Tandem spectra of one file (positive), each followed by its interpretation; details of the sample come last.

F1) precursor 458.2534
[91.054]=4101 [C7H7+]
[105.034]=9999 [C7H5O+]
[119.085]=646 [C9H11+]
[157.101]=4333 [C12H13+]
[159.117]=726 [C12H15+]
[173.096]=725 [C12H13O+]
[181.065]=942 [C13H9O+]
[185.096]=2898 [C13H13O+]
[203.107]=2700 [C13H15O2+]
[217.122]=1857 [C14H17O2+]
[231.102]=1985 [C14H15O3+]
[245.117]=5000 [C15H17O3+]
[263.127]=5595 [C15H19O4+ loss of C11H17NO2]
[319.190]=2624 [C19H27O4+ loss of C7H9NO2]
[458.259]=4238 [precursor]
Best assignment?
Tentative composition C26H36NO6+. Eluted at 6.2 min.

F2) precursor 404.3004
[113.060]=6171 [C6H9O2+]
[123.117]=3037 [C9H15+]
[151.112]=6450 [C10H15O+]
[169.122]=2778 [C10H17O2+]
[179.107]=9999 [C11H15O2+]
[183.138]=4243 [C11H19O2+]
[197.117]=6083 [C11H17O3+]
[211.133]=1835 [C12H19O3+ loss of C9H23NO3]
[215.128]=2241 [C11H19O4+ loss of C10H23NO2]
[225.112]=7529
[225.185]=6337 [C14H25O2+ loss of C7H17NO4]
[253.179]=2910
[271.190]=1666 [C15H27O4+ loss of C6H15NO2]
[285.206]=6220 [C16H29O4+ loss of C5H13NO2]
[299.185]=1025
[313.200]=4460
[327.253]=4502 [C19H35O4+ loss of C2H7NO2]
[355.248]=2954 [C20H35O5+ loss of CH7NO]
What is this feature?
Tentative composition C21H42NO6+. Eluted at 6.2 min.

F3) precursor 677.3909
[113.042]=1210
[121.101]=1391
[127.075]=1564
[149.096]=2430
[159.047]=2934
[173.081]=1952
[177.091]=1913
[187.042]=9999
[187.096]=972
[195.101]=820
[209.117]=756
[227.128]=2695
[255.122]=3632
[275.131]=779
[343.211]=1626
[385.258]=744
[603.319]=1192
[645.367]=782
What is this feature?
By mass alone: 149.096 C10H13O+, 127.075 C7H11O2+, 121.101 C9H13+. Formula: undetermined. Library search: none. Eluted at 6.2 min.

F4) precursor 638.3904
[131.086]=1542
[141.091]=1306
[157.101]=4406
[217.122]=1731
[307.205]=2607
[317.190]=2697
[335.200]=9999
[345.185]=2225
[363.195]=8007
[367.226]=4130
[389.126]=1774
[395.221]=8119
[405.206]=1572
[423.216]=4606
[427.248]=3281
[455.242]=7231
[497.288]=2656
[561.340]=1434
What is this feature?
By mass alone: 157.101 C12H13+, 141.091 C8H13O2+, 131.086 C10H11+. Formula: undetermined. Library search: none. Eluted at 6.3 min.

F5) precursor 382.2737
[105.033]=3066 [C7H5O+]
[176.107]=9999 [C11H14NO+]
[382.273]=2309 [precursor]
What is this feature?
Likely formula C25H35NO2 ([M+H]+, ion C25H36NO2+). Class: Benzene and substituted derivatives. Eluted at 6.4 min.

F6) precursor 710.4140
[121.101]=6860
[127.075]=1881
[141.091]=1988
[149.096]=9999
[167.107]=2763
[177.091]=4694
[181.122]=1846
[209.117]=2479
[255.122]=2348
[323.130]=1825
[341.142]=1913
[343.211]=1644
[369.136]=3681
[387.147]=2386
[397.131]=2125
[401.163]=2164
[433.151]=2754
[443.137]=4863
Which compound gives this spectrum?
By mass alone: 149.096 C10H13O+, 141.091 C8H13O2+, 127.075 C7H11O2+, 121.101 C9H13+. Formula: undetermined. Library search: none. Eluted at 6.4 min.

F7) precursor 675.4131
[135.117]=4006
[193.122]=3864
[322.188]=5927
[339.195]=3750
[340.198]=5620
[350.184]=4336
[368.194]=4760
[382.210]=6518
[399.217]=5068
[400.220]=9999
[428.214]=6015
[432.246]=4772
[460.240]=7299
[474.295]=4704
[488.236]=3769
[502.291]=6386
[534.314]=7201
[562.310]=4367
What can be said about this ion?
By mass alone: 135.117 C10H15+. Formula: undetermined. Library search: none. Eluted at 6.5 min.

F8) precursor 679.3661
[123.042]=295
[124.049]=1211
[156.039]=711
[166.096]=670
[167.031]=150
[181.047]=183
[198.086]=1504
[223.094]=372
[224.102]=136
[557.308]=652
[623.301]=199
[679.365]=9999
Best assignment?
Ranked ion formulas (unconfirmed): C34H56NaO12+ (score 0.45, explains 100%). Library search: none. Eluted at 6.5 min.

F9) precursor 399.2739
[121.065]=1067 [C8H9O+]
[121.101]=1722 [C9H13+]
[135.117]=2287 [C10H15+]
[145.101]=865 [C11H13+]
[153.055]=2898 [C8H9O3+]
[163.112]=6137 [C11H15O+]
[181.122]=1084 [C11H17O2+]
[191.106]=6899 [C12H15O2+]
[205.122]=1076 [C13H17O2+ loss of C9H22O4]
[209.117]=7187 [C12H17O3+ loss of C10H22O3]
[219.102]=3247 [C13H15O3+ loss of C9H24O3]
[223.133]=9999 [C13H19O3+ loss of C9H20O3]
[237.112]=4431
[241.143]=998 [C13H21O4+ loss of C9H18O2]
[251.128]=1672
[265.179]=4780 [C16H25O3+ loss of C6H14O3]
[269.138]=2347 [C14H21O5+ loss of C8H18O]
[293.174]=1665
Annotation?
Tentative composition C22H39O6+. Eluted at 6.5 min.

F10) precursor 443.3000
[95.086]=1565 [C7H11+]
[107.085]=1210 [C8H11+]
[109.101]=2607 [C8H13+]
[119.085]=4585 [C9H11+]
[121.101]=5898 [C9H13+]
[123.117]=1390 [C9H15+]
[137.096]=2976 [C9H13O+]
[147.080]=2405 [C10H11O+]
[149.132]=1167 [C11H17+]
[165.091]=7782 [C10H13O2+]
[183.102]=1345 [C10H15O3+]
[193.086]=4018 [C11H13O3+]
[203.179]=1149 [C15H23+]
[211.096]=2223 [C11H15O4+]
[221.153]=9999 [C14H21O2+]
[239.091]=2715 [C12H15O5+]
[249.148]=6440
[425.378]=2088
What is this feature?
Tentative composition C24H43O7+. Eluted at 6.5 min.

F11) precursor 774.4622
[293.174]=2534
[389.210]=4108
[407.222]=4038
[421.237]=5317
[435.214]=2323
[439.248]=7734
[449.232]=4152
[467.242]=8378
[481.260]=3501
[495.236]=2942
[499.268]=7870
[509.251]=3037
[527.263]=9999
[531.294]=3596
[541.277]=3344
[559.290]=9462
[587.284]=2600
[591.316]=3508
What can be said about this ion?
Formula: undetermined. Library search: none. Eluted at 6.5 min.

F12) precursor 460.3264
[81.070]=710 [C6H9+]
[91.054]=2385 [C7H7+]
[105.033]=771 [C7H5O+]
[107.086]=1015 [C8H11+]
[109.101]=832 [C8H13+]
[119.086]=9999 [C9H11+]
[135.116]=1017 [C10H15+]
[165.091]=2558 [C10H13O2+]
[183.102]=821 [C10H15O3+]
[193.085]=975 [C11H13O3+]
[195.102]=919 [C11H15O3+]
[211.096]=1161 [C11H15O4+]
[221.154]=3408 [C14H21O2+]
[239.092]=851 [C12H15O5+]
[239.162]=776
[249.148]=2485 [C15H21O3+]
[327.218]=819 [C18H31O5+ loss of C6H15NO2]
[341.231]=1141 [C19H33O5+ loss of C5H13NO2]
Identity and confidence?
Tentative composition C24H46NO7+. This ion alone may not settle the call. Eluted at 6.5 min.

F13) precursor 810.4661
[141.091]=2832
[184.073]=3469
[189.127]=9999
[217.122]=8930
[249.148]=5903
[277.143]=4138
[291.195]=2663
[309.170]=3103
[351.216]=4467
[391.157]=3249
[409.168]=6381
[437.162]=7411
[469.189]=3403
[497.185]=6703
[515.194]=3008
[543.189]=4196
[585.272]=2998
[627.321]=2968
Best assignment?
By mass alone: 141.091 C8H13O2+. Formula: undetermined. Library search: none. Eluted at 6.5 min.

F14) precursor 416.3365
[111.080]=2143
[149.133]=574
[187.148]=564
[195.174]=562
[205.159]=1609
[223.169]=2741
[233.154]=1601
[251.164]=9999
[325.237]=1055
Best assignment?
Tentative composition C23H46NO5+. Much of the strong signal is not assigned to this ion. Eluted at 6.6 min.

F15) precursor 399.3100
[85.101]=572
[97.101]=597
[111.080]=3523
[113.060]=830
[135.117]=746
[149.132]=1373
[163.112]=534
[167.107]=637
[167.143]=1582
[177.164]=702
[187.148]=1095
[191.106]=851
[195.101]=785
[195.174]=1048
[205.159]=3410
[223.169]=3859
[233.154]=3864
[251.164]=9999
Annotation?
By mass alone: 167.143 C11H19O+, 163.112 C11H15O+, 149.132 C11H17+, 135.117 C10H15+, 113.060 C6H9O2+, 111.080 C7H11O+, 97.101 C7H13+, 85.101 C6H13+. Ranked ion formulas (unconfirmed): C23H43O5+ (score 0.25, explains 76%). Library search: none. Eluted at 6.6 min.

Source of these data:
Species: Homo sapiens
Acquired on: Q Exactive
Preparation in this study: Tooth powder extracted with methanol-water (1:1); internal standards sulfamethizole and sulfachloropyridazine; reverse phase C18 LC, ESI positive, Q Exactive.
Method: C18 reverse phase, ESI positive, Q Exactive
Clinical group: no disease reported
Material: tooth powder
Extract: methanol-water (1:1)
Project: phase2 1000 teeth
MassIVE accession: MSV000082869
